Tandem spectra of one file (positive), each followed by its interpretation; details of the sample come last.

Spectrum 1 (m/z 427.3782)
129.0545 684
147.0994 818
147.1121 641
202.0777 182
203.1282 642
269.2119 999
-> Likely formula C26H50O4 ([M+H]+, ion C26H51O4+). It comes off at 8.0 min.

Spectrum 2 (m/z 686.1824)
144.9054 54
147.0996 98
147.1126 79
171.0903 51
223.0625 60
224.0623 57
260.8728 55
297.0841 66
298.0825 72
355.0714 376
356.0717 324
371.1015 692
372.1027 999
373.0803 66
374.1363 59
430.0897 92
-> Reads as siloxane background ion. A better scan would help confirm this. (p = 0.93). It comes off at 9.0 min.

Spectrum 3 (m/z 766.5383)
93.0697 44 C7H9+
107.0851 44 C8H11+
109.1009 57 C8H13+
121.1012 74 C9H13+
133.1014 42 C10H13+
170.0576 308 C4H13NO4P+
184.0736 64 C5H15NO4P+
597.4904 150 C42H63NO+•
598.4936 999 C35H69NO4P+ loss of C8H8O4
-> Likely formula C43H76NO8P ([M+H]+, ion C43H77NO8P+). Class: Glycerophospholipids. (p = 0.96). It comes off at 8.3 min.
Chance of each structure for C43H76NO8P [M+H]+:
CCC=CCC=CCC=CCCCCCCCC(=O)OCC(COP(=O)(O)OCCN(C)C)OC(=O)CCCCCCCC=CCC=CCCCCC (0.20)
none of these (0.80)

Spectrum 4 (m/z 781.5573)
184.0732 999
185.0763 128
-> [M+H]+ of PC 36:5, C44H78NO8P. The selected precursor is its M+1 isotope peak. (p = 0.93). It comes off at 9.4 min.

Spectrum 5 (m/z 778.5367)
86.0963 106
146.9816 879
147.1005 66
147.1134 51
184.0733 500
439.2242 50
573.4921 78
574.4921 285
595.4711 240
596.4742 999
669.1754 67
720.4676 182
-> Ion formula probably C44H77NO8P+. It comes off at 9.7 min.

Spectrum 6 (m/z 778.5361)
86.0962 86 C5H12N+
146.9816 727 C2H5NaO4P+
147.1037 42
184.0733 321
439.2204 47 C21H37NaO6P+
465.2366 42 C23H39NaO6P+
573.4890 340 C40H63NO+•
595.4708 999 C39H63O4+ loss of C3H15NNaO4P
719.4642 189
778.5406 52 C42H78NNaO8P+ precursor
-> Ion formula probably C42H78NNaO8P+. (p = 0.51). It comes off at 9.3 min.

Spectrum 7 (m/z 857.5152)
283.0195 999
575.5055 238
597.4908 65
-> Ion formula probably C43H79NaO13P+. A better scan would help confirm this. It comes off at 8.6 min.

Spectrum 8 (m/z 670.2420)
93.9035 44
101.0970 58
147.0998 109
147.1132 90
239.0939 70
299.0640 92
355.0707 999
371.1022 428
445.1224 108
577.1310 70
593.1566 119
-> Reads as siloxane background ion. (p = 0.95). It comes off at 8.7 min.

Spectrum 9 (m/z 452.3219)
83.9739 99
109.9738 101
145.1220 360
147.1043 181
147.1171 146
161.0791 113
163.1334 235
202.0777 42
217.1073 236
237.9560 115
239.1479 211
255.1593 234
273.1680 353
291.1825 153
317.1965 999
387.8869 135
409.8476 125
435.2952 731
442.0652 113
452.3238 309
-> Ion formula probably C22H46NO8+. It comes off at 8.9 min.

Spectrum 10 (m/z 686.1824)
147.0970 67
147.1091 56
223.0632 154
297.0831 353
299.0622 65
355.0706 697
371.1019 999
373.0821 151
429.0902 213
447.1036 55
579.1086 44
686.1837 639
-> Reads as siloxane background ion. (p = 0.95). It comes off at 9.4 min.

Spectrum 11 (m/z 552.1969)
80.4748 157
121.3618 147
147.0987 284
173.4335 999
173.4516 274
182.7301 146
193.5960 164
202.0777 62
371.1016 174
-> Reads as siloxane background ion. A better scan would help confirm this. (p = 0.93). It comes off at 7.5 min.

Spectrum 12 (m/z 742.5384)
85.0990 46
87.9336 42
106.9711 62
127.0743 60 C7H11O2+
147.0943 87
147.1076 126
164.8355 72
184.0733 999 C5H15NO4P+
185.0774 86
349.9798 104
429.0694 114
488.4295 97 C28H58NO5+
-> Ion formula probably C41H77NO8P+. (p = 0.85). It comes off at 8.9 min.

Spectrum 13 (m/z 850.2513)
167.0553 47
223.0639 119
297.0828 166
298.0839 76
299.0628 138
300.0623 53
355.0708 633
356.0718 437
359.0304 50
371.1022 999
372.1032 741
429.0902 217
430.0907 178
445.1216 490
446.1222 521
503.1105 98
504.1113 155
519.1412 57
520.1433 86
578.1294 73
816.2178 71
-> Reads as siloxane background ion. A better scan would help confirm this. (p = 0.93). It comes off at 9.1 min.

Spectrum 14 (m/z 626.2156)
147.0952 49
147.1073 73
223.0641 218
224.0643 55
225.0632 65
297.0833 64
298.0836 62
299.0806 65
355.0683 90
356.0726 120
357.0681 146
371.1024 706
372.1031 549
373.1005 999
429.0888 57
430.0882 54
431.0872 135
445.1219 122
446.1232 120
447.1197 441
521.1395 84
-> Reads as siloxane background ion. A better scan would help confirm this. (p = 0.93). It comes off at 9.4 min.

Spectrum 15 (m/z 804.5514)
146.9816 374 C2H5NaO4P+
461.2061 136 C23H35NaO6P+
599.5069 184
621.4871 629 C41H65O4+ loss of C3H15NNaO4P
717.4460 999 C39H67NaO8P+ loss of C5H13N
745.4831 84
-> Likely formula C44H80NO8P ([M+Na]+, ion C44H80NNaO8P+). (p = 0.81). It comes off at 10.2 min.

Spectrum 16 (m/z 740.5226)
170.0588 173 C11H8NO+
202.0777 44
220.8090 141
257.0680 155 C14H11NO4+•
341.2686 127 C20H37O4+
571.4742 999 C40H61NO+•
740.5264 388 C41H75NO8P+ precursor
-> Likely formula C41H74NO8P ([M+H]+, ion C41H75NO8P+). (p = 0.98). It comes off at 8.0 min.
Chance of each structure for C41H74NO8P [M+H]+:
CCC=CCC=CCC=CCCCCCCCC(=O)OCC(COP(=O)(O)OCCN(C)C)OC(=O)CCCCCCCC=CCCCCCC (0.04)
CCCCC=CCCCCCCCC(=O)OC(COC(=O)CCCCCCC=CCC=CCC=CCCCCC)COP(=O)(O)OCCN(C)C (0.04)
CCCCC=CCCCCCCCC(=O)OCC(COP(=O)(O)OCCN(C)C)OC(=O)CCCCCCC=CCC=CCC=CCCCCC (0.04)
none of these (0.88)

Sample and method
Instrument: Orbitrap ID-X
Study design: Lipidomics of the yeast Komagataella phaffii by reverse-phase LC-MS/MS and MSn on an Orbitrap ID-X. The data set serves lipid annotation using MS3 fragmentation; no experimental groups are compared.
Run details: method: reverse phase, positive mode, MS/MS without DDA, Orbitrap ID-X; run type: pooled QC
Data set: Komagataella phaffii lipids RP IDX
